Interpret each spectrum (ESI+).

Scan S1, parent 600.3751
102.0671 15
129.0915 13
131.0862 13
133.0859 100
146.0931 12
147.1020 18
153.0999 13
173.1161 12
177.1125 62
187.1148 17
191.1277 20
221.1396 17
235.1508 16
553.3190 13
Fragments with one fitting formula: 147.1020 C7H15O3+, 133.0859 C6H13O3+, 131.0862 C10H11+, 129.0915 C7H13O2+. Commonly read as 133.0859 (polyethylene glycol unit), though other structures fit. Formula: undetermined. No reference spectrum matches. Observed at 7.1 min.

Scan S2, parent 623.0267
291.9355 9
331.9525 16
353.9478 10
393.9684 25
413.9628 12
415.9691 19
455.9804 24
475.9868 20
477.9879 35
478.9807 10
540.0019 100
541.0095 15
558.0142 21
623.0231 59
Likely inorganic or metal-containing ion. Observed at 11.5 min.

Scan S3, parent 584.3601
101.0615 10
124.0783 13
129.0894 11
133.0861 100 C6H13O3+
147.1011 12 C7H15O3+
175.0947 11
177.1123 51 C8H17O4+
178.1172 12
191.1261 18
195.1117 12
221.1410 12 C13H19NO2+•
239.1507 14 C13H21NO3+•
539.2963 11
553.3267 10
Ion formula probably C27H54NO12+. This ion alone may not settle the call. Observed at 6.7 min.

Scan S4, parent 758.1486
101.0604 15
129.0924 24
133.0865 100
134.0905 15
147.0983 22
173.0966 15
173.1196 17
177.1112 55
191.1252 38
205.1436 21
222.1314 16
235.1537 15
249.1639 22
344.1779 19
Fragments with one fitting formula: 133.0865 C6H13O3+, 101.0604 C5H9O2+. Commonly read as 133.0865 (polyethylene glycol unit), though other structures fit. Formula: undetermined. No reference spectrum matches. Observed at 7.4 min.

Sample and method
Organism or sample type: Staphylococcus aureus
Instrument: maXis
This injection: medium: BHI with XAD16; method: C18 reversed phase, maXis Q-TOF, ESI positive; setting: anaerobic; strain: JE2; treatment: monoculture; material: culture XAD16 extract; extract: methanol-water (4:1)
Data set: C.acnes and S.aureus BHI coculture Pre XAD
